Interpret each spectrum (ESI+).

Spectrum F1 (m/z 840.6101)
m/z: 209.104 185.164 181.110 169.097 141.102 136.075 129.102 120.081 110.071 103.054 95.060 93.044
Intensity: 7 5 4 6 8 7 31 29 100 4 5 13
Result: Low-mass fragments fit 169.097 C8H13N2O2+, 141.102 C7H13N2O+, 136.075 C8H10NO+, 129.102 C6H13N2O+, 120.081 C8H10N+, 110.071 C5H8N3+, 95.060 C5H7N2+, 93.044 C5H5N2+. Possible markers: 120.081 (phenylalanine immonium), 110.071 (histidine immonium). The spectrum may be mixed. RT 16.3 min. Energy setting: 50.

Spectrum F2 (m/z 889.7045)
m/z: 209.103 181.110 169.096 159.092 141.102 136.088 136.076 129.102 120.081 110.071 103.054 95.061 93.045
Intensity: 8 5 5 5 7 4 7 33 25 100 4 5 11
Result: Low-mass fragments fit 141.102 C7H13N2O+, 136.076 C8H10NO+, 129.102 C6H13N2O+, 120.081 C8H10N+, 110.071 C5H8N3+, 93.045 C5H5N2+. Possible markers: 120.081 (phenylalanine immonium), 110.071 (histidine immonium). The spectrum may be mixed. RT 16.3 min. Energy setting: 50.

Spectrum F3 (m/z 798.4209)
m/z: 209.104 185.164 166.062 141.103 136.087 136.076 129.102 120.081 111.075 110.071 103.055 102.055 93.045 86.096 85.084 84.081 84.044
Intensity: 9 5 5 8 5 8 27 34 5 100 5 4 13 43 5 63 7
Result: Low-mass fragments fit 136.076 C8H10NO+, 129.102 C6H13N2O+, 120.081 C8H10N+, 110.071 C5H8N3+, 103.055 C8H7+, 93.045 C5H5N2+, 86.096 C5H12N+, 84.081 C5H10N+, 84.044 C4H6NO+. Possible markers: 120.081 (phenylalanine immonium), 110.071 (histidine immonium), 86.096 (leucine or isoleucine immonium). The spectrum may be mixed. RT 16.3 min. Energy setting: 50.

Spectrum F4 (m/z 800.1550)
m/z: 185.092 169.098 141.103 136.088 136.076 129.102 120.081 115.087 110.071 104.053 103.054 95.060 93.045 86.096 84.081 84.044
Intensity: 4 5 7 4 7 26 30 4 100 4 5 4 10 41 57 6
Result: Low-mass fragments fit 136.076 C8H10NO+, 129.102 C6H13N2O+, 120.081 C8H10N+, 110.071 C5H8N3+, 93.045 C5H5N2+, 86.096 C5H12N+, 84.081 C5H10N+, 84.044 C4H6NO+. Possible markers: 120.081 (phenylalanine immonium), 110.071 (histidine immonium), 86.096 (leucine or isoleucine immonium). The spectrum may be mixed. RT 16.3 min. Energy setting: 50.

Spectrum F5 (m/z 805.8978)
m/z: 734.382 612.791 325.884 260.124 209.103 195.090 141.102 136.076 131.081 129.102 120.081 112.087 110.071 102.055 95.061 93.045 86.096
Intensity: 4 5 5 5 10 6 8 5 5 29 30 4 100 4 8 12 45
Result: Low-mass fragments fit 141.102 C7H13N2O+, 136.076 C8H10NO+, 131.081 C5H11N2O2+, 129.102 C6H13N2O+, 120.081 C8H10N+, 110.071 C5H8N3+, 93.045 C5H5N2+, 86.096 C5H12N+. Possible markers: 120.081 (phenylalanine immonium), 110.071 (histidine immonium), 86.096 (leucine or isoleucine immonium). The spectrum may be mixed. RT 16.3 min. Energy setting: 50.

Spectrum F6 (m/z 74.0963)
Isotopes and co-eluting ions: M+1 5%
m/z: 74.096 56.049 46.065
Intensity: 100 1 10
annotation: [C4H12N+ precursor] - [C2H8N+ loss of C2H4]
Result: The ion is C4H12N+. Likely class: Organonitrogen compounds. RT 16.3 min. Energy setting: 50.

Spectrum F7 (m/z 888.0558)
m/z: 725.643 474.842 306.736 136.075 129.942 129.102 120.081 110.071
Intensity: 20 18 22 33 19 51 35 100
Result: Low-mass fragments fit 136.075 C8H10NO+, 129.102 C6H13N2O+, 120.081 C8H10N+, 110.071 C5H8N3+. Possible markers: 136.075 (tyrosine immonium), 120.081 (phenylalanine immonium), 110.071 (histidine immonium). The spectrum may be mixed. RT 16.3 min. Energy setting: 50.

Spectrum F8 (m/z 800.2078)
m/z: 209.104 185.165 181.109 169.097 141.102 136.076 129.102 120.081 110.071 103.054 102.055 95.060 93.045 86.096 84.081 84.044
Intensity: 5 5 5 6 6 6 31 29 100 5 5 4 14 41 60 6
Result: Low-mass fragments fit 169.097 C8H13N2O2+, 141.102 C7H13N2O+, 129.102 C6H13N2O+, 120.081 C8H10N+, 110.071 C5H8N3+, 103.054 C8H7+, 93.045 C5H5N2+, 86.096 C5H12N+, 84.081 C5H10N+, 84.044 C4H6NO+. Possible markers: 120.081 (phenylalanine immonium), 110.071 (histidine immonium), 86.096 (leucine or isoleucine immonium). The spectrum may be mixed. RT 16.3 min. Energy setting: 50.

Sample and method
Organism: Homo sapiens (uninfected)
Acquired on: Thermo Orbitrap Exploris 240
Dose: 41 µM
Time: 8 h
Material: red blood cells
Health: uninfected
Sample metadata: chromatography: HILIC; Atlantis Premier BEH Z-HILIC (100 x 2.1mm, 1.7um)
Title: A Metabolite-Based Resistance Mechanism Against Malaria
